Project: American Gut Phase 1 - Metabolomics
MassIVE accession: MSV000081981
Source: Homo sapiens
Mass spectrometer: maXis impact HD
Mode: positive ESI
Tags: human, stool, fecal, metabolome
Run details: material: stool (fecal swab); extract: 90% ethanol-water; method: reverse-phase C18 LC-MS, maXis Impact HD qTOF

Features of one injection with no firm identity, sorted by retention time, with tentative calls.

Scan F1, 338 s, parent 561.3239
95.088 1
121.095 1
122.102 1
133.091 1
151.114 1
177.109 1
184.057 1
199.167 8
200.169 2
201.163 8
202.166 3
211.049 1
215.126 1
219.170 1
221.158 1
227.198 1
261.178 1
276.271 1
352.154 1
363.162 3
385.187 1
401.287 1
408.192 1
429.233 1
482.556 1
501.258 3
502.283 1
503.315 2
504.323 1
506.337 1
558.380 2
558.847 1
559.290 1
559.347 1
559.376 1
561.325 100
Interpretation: Likely formula C26H50O11 ([M+Na]+, ion C26H50NaO11+). This scan alone may not settle the call.
Peak assignments: 561.325 = C26H50NaO11+ (precursor); 429.233 = C18H37O11+; 261.178 = C15H26NaO2+; 227.198 = C14H27O2+; 219.170 = C13H24NaO+; 201.163 = C15H21+; 199.167 = C12H23O2+; 177.109 = C8H17O4+
Structure candidates for C26H50O11 [M+Na]+, most likely first: CCCCCCCCCC(=O)OCCOCCOCCOCCOCCOCCOCCOCC(=O)O 0.42; something else 0.58

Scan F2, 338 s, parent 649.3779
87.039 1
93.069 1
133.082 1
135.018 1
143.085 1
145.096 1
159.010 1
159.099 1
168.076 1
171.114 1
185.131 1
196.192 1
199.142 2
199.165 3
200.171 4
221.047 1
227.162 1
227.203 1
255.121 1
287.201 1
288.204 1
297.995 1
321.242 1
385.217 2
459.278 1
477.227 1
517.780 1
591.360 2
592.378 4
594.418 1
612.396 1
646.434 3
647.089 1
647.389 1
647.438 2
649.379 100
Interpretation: Best ion formula, uncertain: C30H58NaO13+. This scan alone may not settle the call.

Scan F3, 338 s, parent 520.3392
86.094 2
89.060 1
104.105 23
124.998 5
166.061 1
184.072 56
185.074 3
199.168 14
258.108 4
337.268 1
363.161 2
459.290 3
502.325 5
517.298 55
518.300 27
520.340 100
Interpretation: Likely formula C26H50NO7P ([M+H]+, ion C26H51NO7P+).
Peak assignments: 520.340 = C26H51NO7P+ (precursor); 502.325 = C26H49NO6P+; 459.290 = C24H44O6P+; 199.168 = C12H23O2+; 184.072 = C5H15NO4P+; 124.998 = C2H6O4P+; 104.105 = C5H14NO+; 86.094 = C5H12N+

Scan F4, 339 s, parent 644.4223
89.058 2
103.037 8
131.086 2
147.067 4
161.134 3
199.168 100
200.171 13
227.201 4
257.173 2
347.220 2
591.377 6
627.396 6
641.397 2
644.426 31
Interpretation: Likely CCCCCCCCCC(=O)OCCOCCOCCOCCOCCOCCOCCOCCOCCOCC(=O)O (C30H58O13, [M+NH4]+).
Peak assignments: 644.426 = C30H62NO13+ (precursor); 627.396 = C30H59O13+; 591.377 = C30H55O11+; 227.201 = C14H27O2+; 199.168 = C12H23O2+; 103.037 = C4H7O3+
Structure candidates for C30H58O13 [M+NH4]+, most likely first: CCCCCCCCCC(=O)OCCOCCOCCOCCOCCOCCOCCOCCOCCOCC(=O)O 0.76; something else 0.24

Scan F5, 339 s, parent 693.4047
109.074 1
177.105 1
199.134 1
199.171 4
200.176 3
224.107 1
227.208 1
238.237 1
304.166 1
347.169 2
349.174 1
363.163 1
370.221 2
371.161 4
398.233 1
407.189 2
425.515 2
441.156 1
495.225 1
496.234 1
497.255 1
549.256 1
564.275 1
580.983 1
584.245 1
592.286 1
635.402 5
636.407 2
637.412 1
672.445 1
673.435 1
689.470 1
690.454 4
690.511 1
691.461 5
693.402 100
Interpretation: Best ion formula, uncertain: C32H62NaO14+. This ion alone may not settle the call.

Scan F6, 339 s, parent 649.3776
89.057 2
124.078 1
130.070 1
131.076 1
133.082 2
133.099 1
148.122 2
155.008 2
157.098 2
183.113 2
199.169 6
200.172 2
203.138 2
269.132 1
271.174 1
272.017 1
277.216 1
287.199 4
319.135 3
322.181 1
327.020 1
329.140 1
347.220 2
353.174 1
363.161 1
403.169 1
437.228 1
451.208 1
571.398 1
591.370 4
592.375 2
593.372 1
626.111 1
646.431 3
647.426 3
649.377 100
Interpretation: Best ion formula, uncertain: C30H58NaO13+. This scan alone may not settle the call.
Peak assignments: 649.377 = C30H58NaO13+ (precursor); 451.208 = C18H36NaO11+; 277.216 = C18H29O2+; 203.138 = C12H20NaO+; 199.169 = C12H23O2+; 89.057 = C4H9O2+

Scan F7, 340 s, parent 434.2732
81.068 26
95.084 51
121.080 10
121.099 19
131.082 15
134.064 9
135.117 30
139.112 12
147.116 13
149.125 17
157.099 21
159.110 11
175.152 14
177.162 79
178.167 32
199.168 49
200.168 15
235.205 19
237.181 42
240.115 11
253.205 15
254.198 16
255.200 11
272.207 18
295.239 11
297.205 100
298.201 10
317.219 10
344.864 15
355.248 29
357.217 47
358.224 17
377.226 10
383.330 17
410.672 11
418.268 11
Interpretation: Best ion formula, uncertain: C21H40NO8+.
Peak assignments: 358.224 = C18H32NO6+; 355.248 = C20H35O5+; 298.201 = C16H28NO4+; 297.205 = C17H29O4+; 235.205 = C16H27O+; 199.168 = C12H23O2+; 177.162 = C13H21+; 157.099 = C12H13+; 147.116 = C11H15+; 139.112 = C9H15O+; 135.117 = C10H15+; 121.099 = C9H13+; 95.084 = C7H11+; 81.068 = C6H9+

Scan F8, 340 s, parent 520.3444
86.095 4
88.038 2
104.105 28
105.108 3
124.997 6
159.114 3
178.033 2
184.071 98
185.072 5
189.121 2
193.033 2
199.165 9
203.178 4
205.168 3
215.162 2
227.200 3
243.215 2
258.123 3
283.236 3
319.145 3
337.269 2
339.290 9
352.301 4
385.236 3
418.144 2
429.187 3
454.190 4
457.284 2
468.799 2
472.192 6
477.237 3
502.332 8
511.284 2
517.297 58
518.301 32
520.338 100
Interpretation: Tentatively the lipid LPC 18:2 (C26H50NO7P, [M+H]+). This scan alone may not settle the call.
Peak assignments: 520.338 = C26H51NO7P+ (precursor); 502.332 = C26H49NO6P+; 203.178 = C15H23+; 184.071 = C5H15NO4P+; 124.997 = C2H6O4P+; 104.105 = C5H14NO+; 86.095 = C5H12N+

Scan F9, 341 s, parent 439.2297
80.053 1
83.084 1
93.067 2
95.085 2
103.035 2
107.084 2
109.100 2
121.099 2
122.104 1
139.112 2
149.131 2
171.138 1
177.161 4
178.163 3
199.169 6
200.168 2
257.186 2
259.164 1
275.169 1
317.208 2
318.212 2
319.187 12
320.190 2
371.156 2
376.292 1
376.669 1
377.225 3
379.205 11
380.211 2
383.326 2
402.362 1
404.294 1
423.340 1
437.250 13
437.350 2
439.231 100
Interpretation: Likely formula C21H36O8 ([M+Na]+, ion C21H36NaO8+). Class: Carboxylic acids and derivatives.
Peak assignments: 439.231 = C21H36NaO8+ (precursor); 379.205 = C19H32NaO6+; 377.225 = C20H34NaO5+; 259.164 = C15H24NaO2+; 199.169 = C12H23O2+; 171.138 = C10H19O2+; 139.112 = C9H15O+; 95.085 = C7H11+; 83.084 = C6H11+

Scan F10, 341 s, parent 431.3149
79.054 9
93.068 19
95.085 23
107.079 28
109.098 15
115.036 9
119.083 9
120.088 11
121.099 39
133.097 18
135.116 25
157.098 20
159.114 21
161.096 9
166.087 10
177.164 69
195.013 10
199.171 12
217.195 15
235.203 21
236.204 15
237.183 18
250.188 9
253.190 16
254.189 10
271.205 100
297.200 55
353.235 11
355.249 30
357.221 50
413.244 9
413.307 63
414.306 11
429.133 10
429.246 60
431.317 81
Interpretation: Ion formula C27H43O4+; adduct and structure open. This scan alone may not settle the call.
Peak assignments: 431.317 = C27H43O4+ (precursor); 413.307 = C27H41O3+; 271.205 = C19H27O+; 237.183 = C15H25O2+; 235.203 = C16H27O+; 217.195 = C16H25+; 177.164 = C13H21+; 161.096 = C11H13O+; 157.098 = C12H13+; 135.116 = C10H15+; 121.099 = C9H13+; 95.085 = C7H11+; 93.068 = C7H9+; 79.054 = C6H7+

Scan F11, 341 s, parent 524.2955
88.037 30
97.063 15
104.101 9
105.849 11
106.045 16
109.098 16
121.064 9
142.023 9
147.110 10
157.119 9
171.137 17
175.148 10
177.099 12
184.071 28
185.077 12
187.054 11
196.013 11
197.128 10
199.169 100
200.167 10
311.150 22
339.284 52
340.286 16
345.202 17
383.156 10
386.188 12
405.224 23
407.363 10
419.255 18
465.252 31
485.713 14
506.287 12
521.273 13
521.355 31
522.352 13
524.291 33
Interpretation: Tentatively the lipid LPS 18:1 (C24H46NO9P, [M+H]+). This scan alone may not settle the call.
Peak assignments: 524.291 = C24H47NO9P+ (precursor); 506.287 = C24H45NO8P+; 419.255 = C21H40O6P+; 386.188 = C15H33NO8P+; 339.284 = C21H39O3+; 199.169 = C12H23O2+; 197.128 = C8H22O3P+; 196.013 = C8H7NO3P+; 184.071 = C5H15NO4P+; 175.148 = C13H19+; 171.137 = C10H19O2+; 121.064 = C8H9O+; 97.063 = C6H9O+

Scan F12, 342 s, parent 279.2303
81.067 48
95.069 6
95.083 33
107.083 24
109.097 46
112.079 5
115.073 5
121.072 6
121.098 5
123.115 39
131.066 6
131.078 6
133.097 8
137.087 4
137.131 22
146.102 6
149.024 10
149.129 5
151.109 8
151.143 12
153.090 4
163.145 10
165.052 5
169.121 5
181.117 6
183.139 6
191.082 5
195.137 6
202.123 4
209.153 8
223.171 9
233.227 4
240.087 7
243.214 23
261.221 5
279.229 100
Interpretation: Ion formula C18H31O2+; adduct and structure open. This scan alone may not settle the call.

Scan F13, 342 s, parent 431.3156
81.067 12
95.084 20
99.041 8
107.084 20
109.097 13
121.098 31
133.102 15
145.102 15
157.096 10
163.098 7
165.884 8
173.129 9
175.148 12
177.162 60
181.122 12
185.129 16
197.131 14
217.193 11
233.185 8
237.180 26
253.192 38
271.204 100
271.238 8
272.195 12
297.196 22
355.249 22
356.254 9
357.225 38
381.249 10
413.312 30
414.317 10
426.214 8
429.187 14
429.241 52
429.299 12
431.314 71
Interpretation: Best ion formula, uncertain: C27H43O4+.
Peak assignments: 431.314 = C27H43O4+ (precursor); 271.238 = C20H31+; 271.204 = C19H27O+; 253.192 = C19H25+; 217.193 = C16H25+; 197.131 = C15H17+; 181.122 = C11H17O2+; 177.162 = C13H21+; 175.148 = C13H19+; 145.102 = C11H13+; 133.102 = C10H13+; 107.084 = C8H11+; 95.084 = C7H11+

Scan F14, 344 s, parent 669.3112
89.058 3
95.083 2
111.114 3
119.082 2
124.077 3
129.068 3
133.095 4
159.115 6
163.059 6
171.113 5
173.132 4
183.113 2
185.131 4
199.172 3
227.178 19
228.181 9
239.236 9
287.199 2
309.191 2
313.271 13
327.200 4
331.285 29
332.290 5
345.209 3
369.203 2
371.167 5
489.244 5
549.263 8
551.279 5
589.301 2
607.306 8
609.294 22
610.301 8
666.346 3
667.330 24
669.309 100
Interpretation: Best ion formula, uncertain: C31H50NaO14+. This scan alone may not settle the call.
Peak assignments: 669.309 = C31H50NaO14+ (precursor); 609.294 = C31H45O12+; 607.306 = C30H48NaO11+; 589.301 = C30H46NaO10+; 489.244 = C25H38NaO8+; 369.203 = C21H30NaO4+; 331.285 = C19H39O4+; 327.200 = C14H31O8+; 313.271 = C19H37O3+; 309.191 = C14H29O7+; 239.236 = C16H31O+; 173.132 = C13H17+; 163.059 = C6H11O5+; 89.058 = C4H9O2+

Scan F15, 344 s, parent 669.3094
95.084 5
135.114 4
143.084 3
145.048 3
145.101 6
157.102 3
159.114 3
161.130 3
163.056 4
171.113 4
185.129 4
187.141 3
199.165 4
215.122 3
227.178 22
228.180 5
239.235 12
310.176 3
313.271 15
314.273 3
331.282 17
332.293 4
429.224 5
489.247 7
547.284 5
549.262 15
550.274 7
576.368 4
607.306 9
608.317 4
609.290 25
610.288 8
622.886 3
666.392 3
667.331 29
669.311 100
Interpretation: Best ion formula, uncertain: C31H50NaO14+. This scan alone may not settle the call.
Peak assignments: 669.311 = C31H50NaO14+ (precursor); 607.306 = C30H48NaO11+; 489.247 = C25H38NaO8+; 429.224 = C23H34NaO6+; 331.282 = C19H39O4+; 313.271 = C19H37O3+; 239.235 = C16H31O+; 215.122 = C9H20NaO4+; 157.102 = C12H13+; 145.101 = C11H13+

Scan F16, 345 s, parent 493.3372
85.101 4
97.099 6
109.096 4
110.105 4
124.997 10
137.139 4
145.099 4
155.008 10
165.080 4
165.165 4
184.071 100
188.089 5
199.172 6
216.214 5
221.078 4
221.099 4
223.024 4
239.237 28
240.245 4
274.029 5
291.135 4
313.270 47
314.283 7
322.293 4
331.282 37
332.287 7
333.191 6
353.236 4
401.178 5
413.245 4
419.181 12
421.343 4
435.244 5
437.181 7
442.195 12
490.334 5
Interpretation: Mass differences fit C6H10O5 to 331.282, C6H12O6 to 313.270. By mass alone: 97.099 C7H13+. No confident formula. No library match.
